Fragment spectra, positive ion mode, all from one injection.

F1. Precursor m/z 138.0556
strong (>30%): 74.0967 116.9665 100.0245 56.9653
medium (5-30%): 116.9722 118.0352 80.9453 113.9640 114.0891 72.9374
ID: The ion is C7H8NO2+. This scan alone may not settle the call. Much of the strong signal is not assigned to this ion. Eluted at 0.2 min.

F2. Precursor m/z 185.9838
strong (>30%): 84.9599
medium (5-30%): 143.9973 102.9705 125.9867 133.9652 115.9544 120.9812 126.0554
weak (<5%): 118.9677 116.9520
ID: Likely inorganic or metal-containing ion. Confidence 0.80. Eluted at 0.3 min.

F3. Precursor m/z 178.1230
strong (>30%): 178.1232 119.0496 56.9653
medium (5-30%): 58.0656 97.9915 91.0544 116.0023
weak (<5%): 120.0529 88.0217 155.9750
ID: Ion formula probably C11H16NO+. Confidence 0.71. Eluted at 0.3 min.
Peak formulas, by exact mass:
  58.0656 C3H8N+
  91.0544 C7H7+ (C4H9NO lost)
  119.0496 C8H7O+ (C3H9N lost)
  178.1232 C11H16NO+ (precursor)
Chance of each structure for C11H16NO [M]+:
  trimethyl(phenacyl)azanium, C[N+](C)(C)CC(=O)c1ccccc1 10%
  (2-formylphenyl)methyl-trimethylazanium, C[N+](C)(C)Cc1ccccc1C=O 7%
  (3-formylphenyl)methyl-trimethylazanium, C[N+](C)(C)Cc1cccc(C=O)c1 6%
  (4-formylphenyl)methyl-trimethylazanium, C[N+](C)(C)Cc1ccc(C=O)cc1 5%
  not listed 72%

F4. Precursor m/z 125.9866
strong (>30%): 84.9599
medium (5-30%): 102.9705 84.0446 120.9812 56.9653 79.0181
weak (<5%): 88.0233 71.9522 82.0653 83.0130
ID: Likely calcium adduct ion: CaC3H4NO2+. Confidence 0.65. Eluted at 0.3 min.

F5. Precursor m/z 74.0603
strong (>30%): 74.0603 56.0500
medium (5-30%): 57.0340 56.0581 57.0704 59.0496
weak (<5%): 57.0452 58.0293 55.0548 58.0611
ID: Likely formula C3H7NO ([M+H]+, ion C3H8NO+). Confidence 0.89. Eluted at 0.3 min.
Peak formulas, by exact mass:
  56.0500 C3H6N+ (H2O lost)
  57.0340 C3H5O+ (NH3 lost)
  58.0293 C2H4NO+ (CH4 lost)
  74.0603 C3H8NO+ (precursor)
Chance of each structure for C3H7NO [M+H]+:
  Aminoacetone, CC(=O)CN 47%
  not listed 53%

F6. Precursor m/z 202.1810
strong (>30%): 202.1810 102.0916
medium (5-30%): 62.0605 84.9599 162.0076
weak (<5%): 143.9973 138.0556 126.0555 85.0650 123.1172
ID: [M+H]+ of C11H23NO2; best candidate, uncertain: 4-Hydroxy-1-(2-hydroxyethyl)-2,2,6,6-tetramethylpiperidine, CC1(C)CC(O)CC(C)(C)N1CCO. Confidence 0.53. Eluted at 0.3 min.
Peak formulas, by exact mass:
  62.0605 C2H8NO+
  85.0650 C5H9O+
  102.0916 C5H12NO+
  123.1172 C9H15+ (C2H9NO2 lost)
  202.1810 C11H24NO2+ (precursor)
Chance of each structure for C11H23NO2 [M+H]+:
  4-Hydroxy-1-(2-hydroxyethyl)-2,2,6,6-tetramethylpiperidine, CC1(C)CC(O)CC(C)(C)N1CCO 53%
  1-(2-hydroxyethyl)-2,2,5,5-tetramethylpiperidin-4-ol, CC1(C)CN(CCO)C(C)(C)CC1O 6%
  1-hydroxy-2,2,6-trimethyl-6-propylpiperidin-4-ol, CCCC1(C)CC(O)CC(C)(C)N1O 6%
  1-(2-hydroxyethyl)-2,2,5,6-tetramethylpiperidin-4-ol, CC1C(O)CC(C)(C)N(CCO)C1C 5%
  1-(1-hydroxyethyl)-2,2,6,6-tetramethylpiperidin-4-ol, CC(O)N1C(C)(C)CC(O)CC1(C)C 4%
  not listed 26%

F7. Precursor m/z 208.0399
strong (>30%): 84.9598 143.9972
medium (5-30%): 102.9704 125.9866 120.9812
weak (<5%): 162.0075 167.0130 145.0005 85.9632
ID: Likely calcium adduct ion: CaC7H10N3O2+. Confidence 0.80. Eluted at 0.3 min.

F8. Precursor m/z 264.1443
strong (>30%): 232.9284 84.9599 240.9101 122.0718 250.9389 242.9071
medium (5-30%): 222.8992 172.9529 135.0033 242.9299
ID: Fragments with one fitting formula: 122.0718 C6H8N3+. Eluted at 0.3 min.

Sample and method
Organism: Mus musculus
Acquired on: Q-Exactive
Sample: material: feces
Project: assorted dataset
MassIVE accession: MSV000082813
